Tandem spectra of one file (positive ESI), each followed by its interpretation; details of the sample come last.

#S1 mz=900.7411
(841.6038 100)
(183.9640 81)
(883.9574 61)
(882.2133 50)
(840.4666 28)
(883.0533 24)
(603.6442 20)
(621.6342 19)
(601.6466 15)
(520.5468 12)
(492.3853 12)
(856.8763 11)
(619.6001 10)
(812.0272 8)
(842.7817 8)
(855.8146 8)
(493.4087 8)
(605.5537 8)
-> Best ion formula, uncertain: C52H103NO8P+. Observed at 5310 s.

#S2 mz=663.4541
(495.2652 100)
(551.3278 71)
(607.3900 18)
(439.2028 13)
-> [M+H]+ of C42H63O4P, probably Tris(2,4-di-tert-butylphenyl)phosphate, CC(C)(C)c1ccc(OP(=O)(Oc2ccc(C(C)(C)C)cc2C(C)(C)C)Oc2ccc(C(C)(C)C)cc2C(C)(C)C)c(C(C)(C)C)c1. Likely class: Organic phosphoric acids and derivatives. Observed at 5298 s.
Peak assignments: 607.3900 = C38H56O4P+ loss of C4H8 | 551.3278 = C34H48O4P+ | 495.2652 = C30H40O4P+ | 439.2028 = C26H32O4P+
Candidates for C42H63O4P [M+H]+, with the chance of each: Tris(2,4-di-tert-butylphenyl)phosphate, CC(C)(C)c1ccc(OP(=O)(Oc2ccc(C(C)(C)C)cc2C(C)(C)C)Oc2ccc(C(C)(C)C)cc2C(C)(C)C)c(C(C)(C)C)c1 (0.80) | tris(3,5-ditert-butylphenyl) phosphate, CC(C)(C)c1cc(OP(=O)(Oc2cc(C(C)(C)C)cc(C(C)(C)C)c2)Oc2cc(C(C)(C)C)cc(C(C)(C)C)c2)cc(C(C)(C)C)c1 (0.04) | other (0.16)

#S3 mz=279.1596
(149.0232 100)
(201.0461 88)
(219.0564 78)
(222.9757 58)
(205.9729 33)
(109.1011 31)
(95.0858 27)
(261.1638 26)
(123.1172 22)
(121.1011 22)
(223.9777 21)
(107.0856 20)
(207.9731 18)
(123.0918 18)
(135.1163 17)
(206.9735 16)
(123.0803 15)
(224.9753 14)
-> Best ion formula, uncertain: C16H23O4+. Observed at 5300 s.

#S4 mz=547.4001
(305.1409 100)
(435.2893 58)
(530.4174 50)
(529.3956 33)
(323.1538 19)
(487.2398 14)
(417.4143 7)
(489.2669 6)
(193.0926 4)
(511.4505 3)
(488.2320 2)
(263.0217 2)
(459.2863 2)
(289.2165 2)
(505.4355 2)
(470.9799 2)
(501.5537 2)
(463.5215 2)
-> Best ion formula, uncertain: C33H55O6+. Observed at 5348 s.

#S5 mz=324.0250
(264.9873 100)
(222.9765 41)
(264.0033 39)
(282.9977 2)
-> Tentative formulas, best first: C8H16KNO8P+ 0.10. Neutral losses: C2H4O2 to 264.0033. Observed at 5322 s.

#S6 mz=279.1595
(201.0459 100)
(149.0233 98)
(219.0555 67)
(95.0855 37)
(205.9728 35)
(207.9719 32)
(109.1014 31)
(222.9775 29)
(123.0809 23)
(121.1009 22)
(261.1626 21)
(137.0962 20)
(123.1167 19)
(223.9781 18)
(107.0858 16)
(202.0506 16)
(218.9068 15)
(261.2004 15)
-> Likely formula C16H22O4 ([M+H]+, ion C16H23O4+). Observed at 5363 s.

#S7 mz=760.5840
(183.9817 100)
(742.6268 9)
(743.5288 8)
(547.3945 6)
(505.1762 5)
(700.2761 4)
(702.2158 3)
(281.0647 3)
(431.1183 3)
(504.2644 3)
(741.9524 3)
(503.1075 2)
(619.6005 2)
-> Best ion formula, uncertain: C42H83NO8P+. This scan alone may not settle the call. Some main peaks are unassigned, so the spectrum may be mixed. Observed at 5346 s.

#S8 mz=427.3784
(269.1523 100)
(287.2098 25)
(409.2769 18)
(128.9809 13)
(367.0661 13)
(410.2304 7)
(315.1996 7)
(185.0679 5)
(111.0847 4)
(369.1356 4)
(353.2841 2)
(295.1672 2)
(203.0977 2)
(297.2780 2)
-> Ion formula C26H51O4+; adduct and structure open. This scan alone may not settle the call. Some main peaks are unassigned, so the spectrum may be mixed. Observed at 5374 s.

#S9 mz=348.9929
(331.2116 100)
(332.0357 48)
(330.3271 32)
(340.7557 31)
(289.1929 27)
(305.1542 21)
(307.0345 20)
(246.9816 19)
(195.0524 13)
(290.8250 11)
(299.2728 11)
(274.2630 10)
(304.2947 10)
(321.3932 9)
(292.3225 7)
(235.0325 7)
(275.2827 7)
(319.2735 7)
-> Reads as inorganic or metal-containing ion. This scan alone may not settle the call. Observed at 5372 s.

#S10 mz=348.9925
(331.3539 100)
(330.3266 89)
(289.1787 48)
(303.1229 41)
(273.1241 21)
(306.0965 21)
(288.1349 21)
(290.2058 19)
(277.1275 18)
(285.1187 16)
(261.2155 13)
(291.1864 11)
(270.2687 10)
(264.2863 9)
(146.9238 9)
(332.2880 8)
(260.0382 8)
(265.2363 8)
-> Reads as inorganic or metal-containing ion. This scan alone may not settle the call. Observed at 5308 s.

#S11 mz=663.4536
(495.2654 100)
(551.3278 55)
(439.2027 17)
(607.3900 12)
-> [M+H]+ of C42H63O4P, probably Tris(2,4-di-tert-butylphenyl)phosphate, CC(C)(C)c1ccc(OP(=O)(Oc2ccc(C(C)(C)C)cc2C(C)(C)C)Oc2ccc(C(C)(C)C)cc2C(C)(C)C)c(C(C)(C)C)c1. Likely class: Organic phosphoric acids and derivatives. Observed at 5361 s.
Peak assignments: 607.3900 = C38H56O4P+ loss of C4H8 | 551.3278 = C34H48O4P+ | 495.2654 = C30H40O4P+ | 439.2027 = C26H32O4P+
Candidates for C42H63O4P [M+H]+, with the chance of each: Tris(2,4-di-tert-butylphenyl)phosphate, CC(C)(C)c1ccc(OP(=O)(Oc2ccc(C(C)(C)C)cc2C(C)(C)C)Oc2ccc(C(C)(C)C)cc2C(C)(C)C)c(C(C)(C)C)c1 (0.80) | tris(3,5-ditert-butylphenyl) phosphate, CC(C)(C)c1cc(OP(=O)(Oc2cc(C(C)(C)C)cc(C(C)(C)C)c2)Oc2cc(C(C)(C)C)cc(C(C)(C)C)c2)cc(C(C)(C)C)c1 (0.04) | other (0.16)

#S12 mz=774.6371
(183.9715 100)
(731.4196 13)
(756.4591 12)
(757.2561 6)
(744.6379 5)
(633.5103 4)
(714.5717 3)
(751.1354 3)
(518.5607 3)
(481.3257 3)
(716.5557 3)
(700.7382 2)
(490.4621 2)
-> Best ion formula, uncertain: C44H89NO7P+. This scan alone may not settle the call. Some main peaks are unassigned, so the spectrum may be mixed. Observed at 5331 s.

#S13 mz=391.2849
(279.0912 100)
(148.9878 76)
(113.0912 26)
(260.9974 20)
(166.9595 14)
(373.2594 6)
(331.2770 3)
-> Best ion formula, uncertain: C24H39O4+. This scan alone may not settle the call. Some main peaks are unassigned, so the spectrum may be mixed. Observed at 5321 s.

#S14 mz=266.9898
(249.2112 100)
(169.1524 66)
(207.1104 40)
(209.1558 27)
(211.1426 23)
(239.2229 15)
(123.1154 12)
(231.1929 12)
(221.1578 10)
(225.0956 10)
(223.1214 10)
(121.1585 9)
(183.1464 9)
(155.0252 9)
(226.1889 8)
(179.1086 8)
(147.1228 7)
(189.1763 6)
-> Reads as inorganic or metal-containing ion. This scan alone may not settle the call. Observed at 5362 s.

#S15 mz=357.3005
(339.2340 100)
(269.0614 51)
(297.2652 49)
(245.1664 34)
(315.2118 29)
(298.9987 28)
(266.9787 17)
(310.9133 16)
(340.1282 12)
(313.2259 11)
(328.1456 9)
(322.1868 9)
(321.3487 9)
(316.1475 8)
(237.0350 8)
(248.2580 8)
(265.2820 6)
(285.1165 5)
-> Best ion formula, uncertain: C21H41O4+. This scan alone may not settle the call. Observed at 5371 s.

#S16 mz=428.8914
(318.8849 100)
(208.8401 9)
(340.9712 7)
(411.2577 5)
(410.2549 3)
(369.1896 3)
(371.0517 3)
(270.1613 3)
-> Ion formula C9H16Cl6O4P+; adduct and structure open. This scan alone may not settle the call. Observed at 5381 s.

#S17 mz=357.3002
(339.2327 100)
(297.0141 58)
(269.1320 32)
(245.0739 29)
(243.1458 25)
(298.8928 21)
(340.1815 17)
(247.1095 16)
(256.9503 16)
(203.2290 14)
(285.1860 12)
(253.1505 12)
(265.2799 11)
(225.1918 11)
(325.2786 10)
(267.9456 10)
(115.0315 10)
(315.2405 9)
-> Best ion formula, uncertain: C21H41O4+. This scan alone may not settle the call. Observed at 5309 s.

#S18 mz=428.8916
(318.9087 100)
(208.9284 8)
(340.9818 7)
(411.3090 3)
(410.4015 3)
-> Ion formula C9H16Cl6O4P+; adduct and structure open. This scan alone may not settle the call. Some main peaks are unassigned, so the spectrum may be mixed. Observed at 5315 s.

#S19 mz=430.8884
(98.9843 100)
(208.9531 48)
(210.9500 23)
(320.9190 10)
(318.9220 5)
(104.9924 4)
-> Reads as inorganic or metal-containing ion. Observed at 5335 s.

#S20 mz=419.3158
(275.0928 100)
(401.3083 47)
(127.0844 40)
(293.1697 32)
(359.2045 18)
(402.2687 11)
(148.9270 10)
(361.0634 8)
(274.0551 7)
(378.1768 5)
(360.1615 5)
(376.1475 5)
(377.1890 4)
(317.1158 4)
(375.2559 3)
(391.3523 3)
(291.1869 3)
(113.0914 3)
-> Best ion formula, uncertain: C26H43O4+. This scan alone may not settle the call. Some main peaks are unassigned, so the spectrum may be mixed. Observed at 5338 s.

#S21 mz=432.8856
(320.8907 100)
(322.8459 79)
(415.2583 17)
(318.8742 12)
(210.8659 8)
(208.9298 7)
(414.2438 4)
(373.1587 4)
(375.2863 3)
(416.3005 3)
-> Reads as inorganic or metal-containing ion. This scan alone may not settle the call. Observed at 5370 s.

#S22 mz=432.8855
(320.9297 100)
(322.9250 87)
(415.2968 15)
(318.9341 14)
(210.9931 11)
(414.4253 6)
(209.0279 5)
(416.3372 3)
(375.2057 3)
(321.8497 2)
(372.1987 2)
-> Reads as inorganic or metal-containing ion. This scan alone may not settle the call. Observed at 5307 s.

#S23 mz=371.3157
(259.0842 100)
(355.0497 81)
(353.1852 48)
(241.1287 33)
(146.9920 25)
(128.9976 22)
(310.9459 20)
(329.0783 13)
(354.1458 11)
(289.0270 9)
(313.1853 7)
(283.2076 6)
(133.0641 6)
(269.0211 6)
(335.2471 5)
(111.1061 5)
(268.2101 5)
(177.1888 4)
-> Ion formula C22H43O4+; adduct and structure open. This scan alone may not settle the call. Some main peaks are unassigned, so the spectrum may be mixed. Observed at 5341 s.

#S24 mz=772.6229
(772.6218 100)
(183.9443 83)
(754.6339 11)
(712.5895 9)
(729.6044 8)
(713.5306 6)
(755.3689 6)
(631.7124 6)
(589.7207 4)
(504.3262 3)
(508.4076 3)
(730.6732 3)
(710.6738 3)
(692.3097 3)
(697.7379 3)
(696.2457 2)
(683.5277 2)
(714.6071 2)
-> Best ion formula, uncertain: C44H87NO7P+. This scan alone may not settle the call. Observed at 5318 s.

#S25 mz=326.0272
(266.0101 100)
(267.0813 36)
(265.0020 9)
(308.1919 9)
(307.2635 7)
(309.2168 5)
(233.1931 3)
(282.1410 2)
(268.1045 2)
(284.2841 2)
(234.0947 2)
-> Reads as inorganic or metal-containing ion. This scan alone may not settle the call. Observed at 5369 s.

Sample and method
Source: Homo sapiens
Acquired on: LTQ Orbitrap Velos
Preparation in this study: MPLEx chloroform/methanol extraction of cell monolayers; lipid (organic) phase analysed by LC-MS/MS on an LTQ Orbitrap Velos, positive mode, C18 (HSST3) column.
Material: cultured lung cells, lipid extract
Treatment: mock infection
Method: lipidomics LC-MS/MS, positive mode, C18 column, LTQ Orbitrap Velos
Time: 12 h
Strain: Calu-3
Extract: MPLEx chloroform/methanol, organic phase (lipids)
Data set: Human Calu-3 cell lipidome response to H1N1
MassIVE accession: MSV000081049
